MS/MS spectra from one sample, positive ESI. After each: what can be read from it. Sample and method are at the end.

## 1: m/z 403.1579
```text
m/z 403.156 intensidad 100 C16H28NaO10+ precursor
m/z 137.096 intensidad 22 C9H13O+
m/z 333.080 intensidad 15 C11H18NaO10+ (C5H10 lost)
m/z 205.122 intensidad 9 C13H17O2+
m/z 223.132 intensidad 6
m/z 316.165 intensidad 5
m/z 121.065 intensidad 4 C8H9O+
m/z 385.185 intensidad 4
m/z 149.060 intensidad 4 C9H9O2+
m/z 159.117 intensidad 2 C12H15+
m/z 105.070 intensidad 2 C8H9+
m/z 175.113 intensidad 2 C12H15O+
m/z 135.080 intensidad 1 C9H11O+
m/z 271.115 intensidad 1 C11H20NaO6+
```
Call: [M+Na]+ of C16H28O10; a weak lead is C=C(C)CCOC1OC(COC2OCC(O)C(O)C2O)C(O)C(O)C1O or something close to it. Another ion of the same compound would help confirm this. Confidence 0.51. Retention 1.8 min.

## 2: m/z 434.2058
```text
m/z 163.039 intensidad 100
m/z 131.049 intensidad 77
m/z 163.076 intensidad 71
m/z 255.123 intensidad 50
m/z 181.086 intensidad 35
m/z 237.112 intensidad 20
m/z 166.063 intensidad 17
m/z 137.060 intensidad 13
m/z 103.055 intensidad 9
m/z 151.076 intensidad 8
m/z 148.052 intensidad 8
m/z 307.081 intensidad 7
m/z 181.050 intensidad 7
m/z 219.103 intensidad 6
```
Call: Small ions: 151.076 C9H11O2+, 103.055 C8H7+. No confident formula. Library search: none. Retention 1.8 min.

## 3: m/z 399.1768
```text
m/z 194.082 intensidad 100 C10H12NO3+
m/z 212.092 intensidad 87 C10H14NO4+
m/z 152.071 intensidad 21 C8H10NO2+
m/z 271.108 intensidad 11 C15H15N2O3+
m/z 166.087 intensidad 4 C9H12NO2+
```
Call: Ion C18H27N2O8+, likely [M+H]+ of C18H26N2O8; structure open. Confidence 0.74. Retention 1.9 min.

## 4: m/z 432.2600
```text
m/z 123.117 intensidad 100 C9H15+
m/z 207.138 intensidad 73 C13H19O2+
m/z 85.029 intensidad 44 C4H5O2+
m/z 189.128 intensidad 33 C13H17O+
m/z 218.103 intensidad 22 C9H16NO5+
m/z 163.039 intensidad 21 C9H7O3+
m/z 225.149 intensidad 19 C13H21O3+
m/z 164.043 intensidad 13
m/z 147.117 intensidad 12 C11H15+
m/z 149.096 intensidad 9 C10H13O+
m/z 109.102 intensidad 7 C8H13+
m/z 81.070 intensidad 7 C6H9+
m/z 95.086 intensidad 7 C7H11+
m/z 235.134 intensidad 6 C14H19O3+
```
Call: Ion formula probably C21H38NO8+. Confidence 0.73. Retention 1.9 min.

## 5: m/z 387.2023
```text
m/z 123.117 intensidad 100 C9H15+
m/z 85.029 intensidad 60 C4H5O2+
m/z 207.138 intensidad 38 C13H19O2+
m/z 189.128 intensidad 14 C13H17O+
m/z 147.117 intensidad 13 C11H15+
m/z 109.101 intensidad 10 C8H13+
m/z 149.096 intensidad 9 C10H13O+
m/z 81.070 intensidad 8 C6H9+
m/z 121.101 intensidad 7 C9H13+
m/z 125.060 intensidad 5 C7H9O2+
m/z 119.086 intensidad 5 C9H11+
m/z 225.149 intensidad 4 C13H21O3+
```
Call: Ion C19H31O8+, likely [M+H]+ of C19H30O8; structure open. Class: Prenol lipids. Confidence 0.90. Retention 1.9 min.
Candidates for C19H30O8 [M+H]+, with the chance of each: CC(=O)C=C(O)C1=C(C)CC(OC2OC(CO)C(O)C(O)C2O)CC1(C)C (0.32); CC(=O)C=CC12OC1(C)CC(OC1OC(CO)C(O)C(O)C1O)CC2(C)C (0.11); Citroside A, CC(=O)C=C=C1C(C)(C)CC(O)CC1(C)OC1OC(CO)C(O)C(O)C1O (0.04); not listed (0.53)

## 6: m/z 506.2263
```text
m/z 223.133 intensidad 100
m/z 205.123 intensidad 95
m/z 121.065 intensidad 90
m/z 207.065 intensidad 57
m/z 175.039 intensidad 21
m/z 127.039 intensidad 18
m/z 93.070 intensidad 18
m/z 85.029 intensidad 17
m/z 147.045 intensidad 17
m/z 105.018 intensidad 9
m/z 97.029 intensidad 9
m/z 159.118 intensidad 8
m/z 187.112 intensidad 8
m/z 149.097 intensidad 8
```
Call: Small ions: 159.118 C12H15+, 149.097 C10H13O+, 127.039 C6H7O3+, 121.065 C8H9O+, 105.018 C3H5O4+, 97.029 C5H5O2+, 93.070 C7H9+, 85.029 C4H5O2+. Tentative formulas, best first: C22H36NO12+ (score 0.30, explains 100%). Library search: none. Retention 2.0 min.

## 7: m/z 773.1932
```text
m/z 295.060 intensidad 100 C17H11O5+
m/z 231.066 intensidad 63 C13H11O4+
m/z 219.030 intensidad 52 C11H7O5+
m/z 195.030 intensidad 44 C9H7O5+
m/z 261.040 intensidad 37 C13H9O6+
m/z 323.056 intensidad 35 C18H11O6+
m/z 137.024 intensidad 31 C7H5O3+
m/z 337.070 intensidad 28 C19H13O6+
m/z 313.071 intensidad 27 C17H13O6+
m/z 153.019 intensidad 25 C7H5O4+
m/z 177.019 intensidad 20 C9H5O4+
m/z 297.074 intensidad 18
m/z 191.035 intensidad 17 C10H7O4+
m/z 445.093 intensidad 16 C25H17O8+
```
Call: Ion C36H37O19+, likely [M+H]+ of C36H36O19; structure open. Confidence 0.80. Retention 2.0 min.

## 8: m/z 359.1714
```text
m/z 197.118 intensidad 100 C11H17O3+
m/z 179.107 intensidad 39 C11H15O2+
m/z 85.029 intensidad 19 C4H5O2+
m/z 135.117 intensidad 19 C10H15+
m/z 161.097 intensidad 10 C11H13O+
m/z 133.101 intensidad 9 C10H13+
m/z 107.086 intensidad 8 C8H11+
m/z 137.060 intensidad 6 C8H9O2+
```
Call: [M+H]+ of C17H26O8; a weak lead is CC1(C)CC(OC2OC(CO)C(O)C(O)C2O)CC2(C)OC(=O)C=C12 or something close to it. Class: Organooxygen compounds. Confidence 0.62. Retention 2.0 min.
Candidates for C17H26O8 [M+H]+, with the chance of each: CC1(C)CC(OC2OC(CO)C(O)C(O)C2O)CC2(C)OC(=O)C=C12 (0.62); not listed (0.38)

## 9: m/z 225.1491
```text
m/z 225.149 intensidad 100 C13H21O3+ precursor
m/z 207.066 intensidad 52
m/z 175.039 intensidad 48
m/z 147.117 intensidad 44 C11H15+ (C2H6O3 lost)
m/z 165.128 intensidad 38 C11H17O+ (C2H4O2 lost)
m/z 137.096 intensidad 33 C9H13O+ (C4H8O2 lost)
m/z 189.128 intensidad 29 C13H17O+ (2 H2O lost)
m/z 149.096 intensidad 25 C10H13O+ (C3H8O2 lost)
m/z 109.065 intensidad 25 C7H9O+
m/z 207.138 intensidad 23 C13H19O2+ (H2O lost)
m/z 119.086 intensidad 20 C9H11+
m/z 151.112 intensidad 19 C10H15O+ (C3H6O2 lost)
m/z 119.049 intensidad 18 C8H7O+
m/z 105.070 intensidad 18 C8H9+
```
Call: Ion C13H21O3+, likely [M+H]+ of C13H20O3; structure open. Confidence 0.93. Retention 2.1 min.

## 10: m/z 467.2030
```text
m/z 143.118 intensidad 100 C7H15N2O+
m/z 163.039 intensidad 79 C9H7O3+
m/z 125.108 intensidad 28 C7H13N2+
m/z 269.129 intensidad 18 C16H17N2O2+
m/z 287.139 intensidad 8 C16H19N2O3+
m/z 467.207 intensidad 6 C22H31N2O9+ precursor
m/z 307.081 intensidad 5 C15H15O7+
```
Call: Ion formula probably C22H31N2O9+. Confidence 0.68. Retention 2.1 min.

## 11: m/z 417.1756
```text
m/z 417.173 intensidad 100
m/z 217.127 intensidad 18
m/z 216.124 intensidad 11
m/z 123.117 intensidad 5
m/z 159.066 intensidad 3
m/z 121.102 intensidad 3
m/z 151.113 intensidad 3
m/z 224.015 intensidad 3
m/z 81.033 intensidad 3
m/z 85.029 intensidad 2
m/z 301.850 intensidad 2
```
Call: Ion formula probably C17H30NaO10+. Another ion of the same compound would help confirm this. Retention 2.2 min.

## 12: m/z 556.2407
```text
m/z 137.060 intensidad 100 C8H9O2+
m/z 163.076 intensidad 71 C10H11O2+
m/z 131.049 intensidad 44 C9H7O+
m/z 175.076 intensidad 37 C11H11O2+
m/z 119.049 intensidad 36 C8H7O+
m/z 161.060 intensidad 34 C10H9O2+
m/z 151.076 intensidad 30 C9H11O2+
m/z 309.112 intensidad 28
m/z 179.071 intensidad 24 C10H11O3+
m/z 187.076 intensidad 19 C12H11O2+
m/z 147.044 intensidad 19 C9H7O2+
m/z 163.039 intensidad 17 C9H7O3+
m/z 311.128 intensidad 16
m/z 193.086 intensidad 13 C11H13O3+
```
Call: [M+NH4]+ of C26H34O12; a weak lead is COc1cc(C(OC2OC(CO)C(O)C(O)C2O)C(CO)Oc2ccc(C=CCO)cc2OC)ccc1O or something close to it. Confidence 0.53. Retention 2.2 min.
Candidates for C26H34O12 [M+NH4]+, with the chance of each: Citrusin A, COc1cc(C=CCO)ccc1OC(CO)C(O)c1ccc(OC2OC(CO)C(O)C(O)C2O)c(OC)c1 (0.30); COc1ccc(C(OC2OC(CO)C(O)C(O)C2O)C(CO)Oc2ccc(C=CCO)cc2OC)cc1O (0.13); COc1cc(C(OC2OC(CO)C(O)C(O)C2O)C(CO)Oc2ccc(C=CCO)cc2OC)ccc1O (0.11); COc1cc(C(O)C(CO)Oc2ccc(C=CCOC3OC(CO)C(O)C(O)C3O)cc2OC)ccc1O (0.07); COc1cc(C(O)C(COC2OC(CO)C(O)C(O)C2O)Oc2ccc(C=CCO)cc2OC)ccc1O (0.07); not listed (0.32)

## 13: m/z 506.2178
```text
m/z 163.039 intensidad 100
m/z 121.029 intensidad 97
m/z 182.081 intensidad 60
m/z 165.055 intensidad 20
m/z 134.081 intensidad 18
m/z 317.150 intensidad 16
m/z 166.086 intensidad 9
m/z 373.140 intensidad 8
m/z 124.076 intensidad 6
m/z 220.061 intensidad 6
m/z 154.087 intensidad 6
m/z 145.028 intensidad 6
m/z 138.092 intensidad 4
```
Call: Small ions: 154.087 C8H12NO2+, 134.081 C5H12NO3+, 124.076 C7H10NO+. Tentative formulas, best first: C21H36N3O9S+ (score 0.18, explains 94%). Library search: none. Retention 2.3 min.

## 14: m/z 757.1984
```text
m/z 163.039 intensidad 100 C9H7O3+
m/z 313.071 intensidad 51 C17H13O6+
m/z 283.060 intensidad 32 C16H11O5+
m/z 337.071 intensidad 23 C19H13O6+
m/z 415.103 intensidad 11 C21H19O9+
m/z 433.113 intensidad 11 C21H21O10+
m/z 367.082 intensidad 10 C20H15O7+
m/z 379.082 intensidad 9 C21H15O7+
m/z 397.092 intensidad 8 C21H17O8+
m/z 307.082 intensidad 6 C15H15O7+
m/z 145.029 intensidad 6 C9H5O2+
m/z 309.075 intensidad 5 C18H13O5+
m/z 271.060 intensidad 4 C15H11O5+
m/z 361.071 intensidad 4 C21H13O6+
```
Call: [M+H]+ of C36H36O18; a weak lead is O=C(C=Cc1ccc(O)c(O)c1)OCC1OC(OC2C(c3c(O)cc4oc(-c5ccc(O)cc5)cc(=O)c4c3O)OC(CO)C(O)C2O)C(O)C(O)C1O or something close to it. Class: Flavonoids. Confidence 0.53. Retention 2.5 min.
Candidates for C36H36O18 [M+H]+, with the chance of each: O=C(C=Cc1ccc(O)c(O)c1)OCC1OC(OC2C(c3c(O)cc4oc(-c5ccc(O)cc5)cc(=O)c4c3O)OC(CO)C(O)C2O)C(O)C(O)C1O (0.23); Isovitexin 7-O-(6'''-caffeoyl)-glucopyranoside, O=C(C=Cc1ccc(O)c(O)c1)OCC1OC(Oc2cc3oc(-c4ccc(O)cc4)cc(=O)c3c(O)c2C2OC(CO)C(O)C(O)C2O)C(O)C(O)C1O (0.08); not listed (0.69)

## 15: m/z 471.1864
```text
m/z 223.133 intensidad 100 C13H19O3+
m/z 137.096 intensidad 65 C9H13O+
m/z 121.065 intensidad 17 C8H9O+
m/z 427.196 intensidad 16 C21H31O9+ (CO2 lost)
m/z 109.065 intensidad 15 C7H9O+
m/z 87.044 intensidad 11 C4H7O2+
m/z 471.185 intensidad 8 C22H31O11+ precursor
m/z 149.060 intensidad 7 C9H9O2+
m/z 149.096 intensidad 6 C10H13O+
m/z 177.128 intensidad 6 C12H17O+
m/z 163.112 intensidad 6 C11H15O+
m/z 127.039 intensidad 4 C6H7O3+
```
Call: Ion formula probably C22H31O11+. Confidence 0.78. Retention 2.5 min.

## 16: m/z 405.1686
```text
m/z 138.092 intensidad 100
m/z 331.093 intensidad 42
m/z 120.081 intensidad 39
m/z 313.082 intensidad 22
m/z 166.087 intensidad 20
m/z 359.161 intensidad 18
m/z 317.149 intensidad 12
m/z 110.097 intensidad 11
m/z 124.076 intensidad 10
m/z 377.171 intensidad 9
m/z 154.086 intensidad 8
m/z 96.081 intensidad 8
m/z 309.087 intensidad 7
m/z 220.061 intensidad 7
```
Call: Small ions: 138.092 C8H12NO+, 124.076 C7H10NO+, 120.081 C8H10N+, 110.097 C7H12N+, 96.081 C6H10N+. Possible markers: 120.081 (phenylalanine immonium). No confident formula. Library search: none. Retention 2.6 min.

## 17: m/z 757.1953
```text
m/z 163.039 intensidad 100 C9H7O3+
m/z 313.071 intensidad 50 C17H13O6+
m/z 283.060 intensidad 28 C16H11O5+
m/z 337.071 intensidad 22 C19H13O6+
m/z 147.044 intensidad 14 C9H7O2+
m/z 415.103 intensidad 12 C21H19O9+
m/z 367.082 intensidad 12 C20H15O7+
m/z 433.114 intensidad 12 C21H21O10+
m/z 379.082 intensidad 10 C21H15O7+
m/z 397.093 intensidad 8 C21H17O8+
m/z 329.066 intensidad 6 C17H13O7+
m/z 307.082 intensidad 6 C15H15O7+
m/z 361.072 intensidad 5 C21H13O6+
m/z 145.029 intensidad 5 C9H5O2+
```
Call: [M+H]+ of C36H36O18; a weak lead is O=C(C=Cc1ccc(O)c(O)c1)OCC1OC(OC2C(c3c(O)cc4oc(-c5ccc(O)cc5)cc(=O)c4c3O)OC(CO)C(O)C2O)C(O)C(O)C1O or something close to it. Confidence 0.53. Retention 2.6 min.
Candidates for C36H36O18 [M+H]+, with the chance of each: O=C(C=Cc1ccc(O)c(O)c1)OCC1OC(OC2C(c3c(O)cc4oc(-c5ccc(O)cc5)cc(=O)c4c3O)OC(CO)C(O)C2O)C(O)C(O)C1O (0.23); Isovitexin 7-O-(6'''-caffeoyl)-glucopyranoside, O=C(C=Cc1ccc(O)c(O)c1)OCC1OC(Oc2cc3oc(-c4ccc(O)cc4)cc(=O)c3c(O)c2C2OC(CO)C(O)C(O)C2O)C(O)C(O)C1O (0.08); not listed (0.69)

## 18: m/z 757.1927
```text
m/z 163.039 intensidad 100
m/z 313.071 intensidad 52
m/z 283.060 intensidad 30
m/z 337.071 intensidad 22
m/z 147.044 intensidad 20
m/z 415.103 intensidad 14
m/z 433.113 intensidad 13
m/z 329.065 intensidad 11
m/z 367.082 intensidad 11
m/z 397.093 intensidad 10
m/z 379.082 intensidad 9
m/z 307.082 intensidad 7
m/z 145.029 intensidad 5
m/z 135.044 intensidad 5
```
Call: Tentative formulas, best first: C43H33O13+ (score 0.53, explains 97%); C31H37N2O20+ (score 0.12, explains 100%). If right, neutral C43H32O13, [M+H]+. Under C43H33O13+: main product ions: 433.113 C21H21O10+, 415.103 C21H19O9+, 397.093 C21H17O8+, 379.082 C21H15O7+, 367.082 C20H15O7+, 337.071 C19H13O6+, 329.065 C17H13O7+, 313.071 C17H13O6+, 307.082 C15H15O7+, 283.060 C16H11O5+, 163.039 C9H7O3+, 147.044 C9H7O2+, 145.029 C9H5O2+, 135.044 C8H7O2+. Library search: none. Retention 2.6 min.

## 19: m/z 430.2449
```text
m/z 216.124 intensidad 100 C10H18NO4+
m/z 430.245 intensidad 32 C21H36NO8+ precursor
m/z 159.066 intensidad 25 C7H11O4+
m/z 123.117 intensidad 20 C9H15+
m/z 115.039 intensidad 10 C5H7O3+
m/z 102.092 intensidad 8 C5H12NO+
m/z 81.070 intensidad 7 C6H9+
m/z 99.044 intensidad 6 C5H7O2+
m/z 84.081 intensidad 5 C5H10N+ tetrahydropyridinium (piperidine type)
```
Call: [M+H]+ of C21H35NO8, probably COC(=O)CCC(=O)OCCN1C(C)(C)CC(OC(=O)CCC(=O)OC)CC1(C)C. Class: Carboxylic acids and derivatives. Confidence 0.78. Retention 2.6 min.
Candidates for C21H35NO8 [M+H]+, with the chance of each: COC(=O)CCC(=O)OCCN1C(C)(C)CC(OC(=O)CCC(=O)OC)CC1(C)C (0.78); not listed (0.22)

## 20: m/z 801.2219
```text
m/z 177.055 intensidad 100 C10H9O3+
m/z 207.065 intensidad 49 C11H11O4+
m/z 313.071 intensidad 38 C17H13O6+
m/z 343.082 intensidad 36 C18H15O7+
m/z 367.082 intensidad 22 C20H15O7+
m/z 145.029 intensidad 22 C9H5O2+
m/z 175.039 intensidad 15 C10H7O3+
m/z 445.114 intensidad 11 C22H21O10+
m/z 283.060 intensidad 10 C16H11O5+
m/z 397.092 intensidad 9 C21H17O8+
m/z 463.124 intensidad 9 C22H23O11+
m/z 321.098 intensidad 8 C16H17O7+
m/z 409.092 intensidad 7 C22H17O8+
m/z 379.081 intensidad 7 C21H15O7+
```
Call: [M+H]+ of C38H40O19; a weak lead is 6'''-O-Sinapoylsaponarin, COc1cc(C=CC(=O)OCC2OC(Oc3cc4oc(-c5ccc(O)cc5)cc(=O)c4c(O)c3C3OC(CO)C(O)C(O)C3O)C(O)C(O)C2O)cc(OC)c1O or something close to it. Class: Flavonoids. Confidence 0.52. Retention 2.6 min.
Candidates for C38H40O19 [M+H]+, with the chance of each: 6'''-O-Sinapoylsaponarin, COc1cc(C=CC(=O)OCC2OC(Oc3cc4oc(-c5ccc(O)cc5)cc(=O)c4c(O)c3C3OC(CO)C(O)C(O)C3O)C(O)C(O)C2O)cc(OC)c1O (0.14); 2''-O-(6-sinapoylglucosyl)isovitexin, COc1cc(C=CC(=O)OCC2OC(OC3C(c4c(O)cc5oc(-c6ccc(O)cc6)cc(=O)c5c4O)OC(CO)C(O)C3O)C(O)C(O)C2O)cc(OC)c1O (0.09); not listed (0.77)

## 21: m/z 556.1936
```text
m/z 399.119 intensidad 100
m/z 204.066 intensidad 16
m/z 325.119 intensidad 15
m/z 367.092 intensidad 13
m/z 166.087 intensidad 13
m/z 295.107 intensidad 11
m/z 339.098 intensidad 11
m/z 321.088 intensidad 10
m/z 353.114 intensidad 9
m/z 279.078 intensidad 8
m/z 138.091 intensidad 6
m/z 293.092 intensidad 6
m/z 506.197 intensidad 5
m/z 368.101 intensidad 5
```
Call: Small ions: 138.091 C8H12NO+. Tentative formulas, best first: C27H30N3O10+ (score 0.20, explains 96%). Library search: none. Retention 2.7 min.

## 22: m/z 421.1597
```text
m/z 371.124 intensidad 100 C19H19N2O6+ (CH6O2 lost)
m/z 389.136 intensidad 73 C19H21N2O7+ (CH4O lost)
m/z 311.103 intensidad 67 C17H15N2O4+
m/z 339.097 intensidad 54 C18H15N2O5+ (C2H10O3 lost)
m/z 136.076 intensidad 52 C8H10NO+
m/z 343.129 intensidad 37 C18H19N2O5+ (C2H6O3 lost)
m/z 259.108 intensidad 36 C14H15N2O3+
m/z 166.086 intensidad 30 C9H12NO2+
m/z 403.151 intensidad 28 C20H23N2O7+ (H2O lost)
m/z 421.161 intensidad 27 C20H25N2O8+ precursor
m/z 283.107 intensidad 26 C13H17NO6+•
m/z 357.109 intensidad 25 C18H17N2O6+ (C2H8O2 lost)
m/z 315.134 intensidad 23 C17H19N2O4+
m/z 138.092 intensidad 15 C8H12NO+
```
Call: Ion formula probably C20H25N2O8+. A better scan would help confirm this. Confidence 0.84. Retention 2.7 min.

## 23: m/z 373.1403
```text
m/z 206.045 intensidad 100 C10H8NO4+
m/z 220.061 intensidad 68 C11H10NO4+
m/z 373.140 intensidad 29 C19H21N2O6+ precursor
m/z 154.087 intensidad 9 C8H12NO2+
m/z 359.125 intensidad 6 C18H19N2O6+ (CH2 lost)
m/z 208.061 intensidad 6 C10H10NO4+
```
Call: Ion formula probably C19H21N2O6+. Confidence 0.83. Retention 2.7 min.

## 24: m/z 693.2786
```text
m/z 319.129 intensidad 100 C16H19N2O5+
m/z 301.118 intensidad 100 C16H17N2O4+
m/z 259.108 intensidad 44 C14H15N2O3+
m/z 204.066 intensidad 18 C11H10NO3+
m/z 337.140 intensidad 15 C16H21N2O6+
m/z 325.119 intensidad 7 C18H17N2O4+
m/z 273.123 intensidad 6 C15H17N2O3+
m/z 166.087 intensidad 5 C9H12NO2+
m/z 138.092 intensidad 4 C8H12NO+
m/z 283.108 intensidad 4 C16H15N2O3+
```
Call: Ion formula probably C35H41N4O11+. Confidence 0.71. Retention 2.7 min.

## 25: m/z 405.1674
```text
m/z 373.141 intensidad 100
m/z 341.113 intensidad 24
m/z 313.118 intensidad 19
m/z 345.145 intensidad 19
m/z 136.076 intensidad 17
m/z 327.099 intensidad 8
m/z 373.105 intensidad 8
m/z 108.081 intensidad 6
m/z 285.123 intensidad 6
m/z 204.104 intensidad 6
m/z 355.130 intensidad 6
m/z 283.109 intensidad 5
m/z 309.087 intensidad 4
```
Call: Mass differences fit CH4O to 373.141. Small ions: 136.076 C8H10NO+, 108.081 C7H10N+. Possible markers: 136.076 (tyrosine immonium). Tentative formulas, best first: C20H25N2O7+ (score 0.29, explains 86%). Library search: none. Retention 2.7 min.

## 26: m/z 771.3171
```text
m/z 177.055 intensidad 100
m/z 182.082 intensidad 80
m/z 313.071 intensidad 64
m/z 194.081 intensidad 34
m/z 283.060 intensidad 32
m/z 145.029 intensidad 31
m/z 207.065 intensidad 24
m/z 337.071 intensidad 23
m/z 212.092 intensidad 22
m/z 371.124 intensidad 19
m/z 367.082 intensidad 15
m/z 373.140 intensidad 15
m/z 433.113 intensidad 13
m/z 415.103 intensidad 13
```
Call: No confident formula. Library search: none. Retention 2.8 min.

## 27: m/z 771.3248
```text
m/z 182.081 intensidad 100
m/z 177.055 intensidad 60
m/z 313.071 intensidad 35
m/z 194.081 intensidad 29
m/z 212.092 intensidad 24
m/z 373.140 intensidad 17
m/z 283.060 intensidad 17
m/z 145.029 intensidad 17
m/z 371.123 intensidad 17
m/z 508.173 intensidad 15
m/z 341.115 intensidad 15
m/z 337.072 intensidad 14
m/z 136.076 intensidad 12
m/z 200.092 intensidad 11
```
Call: Small ions: 136.076 C8H10NO+. No confident formula. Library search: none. Retention 2.8 min.

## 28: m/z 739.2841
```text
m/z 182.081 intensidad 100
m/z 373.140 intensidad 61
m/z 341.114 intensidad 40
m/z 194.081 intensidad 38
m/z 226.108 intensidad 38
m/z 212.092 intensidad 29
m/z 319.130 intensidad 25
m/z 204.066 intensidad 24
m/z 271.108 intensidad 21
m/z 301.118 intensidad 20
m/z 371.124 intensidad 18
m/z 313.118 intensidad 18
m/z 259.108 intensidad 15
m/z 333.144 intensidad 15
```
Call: No confident formula. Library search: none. Retention 2.8 min.

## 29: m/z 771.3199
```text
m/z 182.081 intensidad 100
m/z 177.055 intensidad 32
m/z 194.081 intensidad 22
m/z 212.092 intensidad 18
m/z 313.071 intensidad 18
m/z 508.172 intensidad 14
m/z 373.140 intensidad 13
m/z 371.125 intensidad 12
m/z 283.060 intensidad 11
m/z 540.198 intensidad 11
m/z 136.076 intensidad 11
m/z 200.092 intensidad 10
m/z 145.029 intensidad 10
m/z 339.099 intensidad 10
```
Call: Small ions: 136.076 C8H10NO+. No confident formula. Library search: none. Retention 2.8 min.

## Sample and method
Organism or sample type: Cucumis melo (melon)
MS platform: Q Exactive
Study design: Melon leaves were inoculated with Pseudomonas chlororaphis, Bacbacillus subtilis, a triple mutant, or combinations, to see how bacterization changes the leaf metabolome. Untreated leaves serve as controls, sampled 5 days after treatment.
This injection: time: 5 days; treatment: co-inoculation Pseudomonas chlororaphis 1606 + Bacillus subtilis 3610; material: leaves
Project: bacterized leaves
Tags: Leaves changes after bacterization
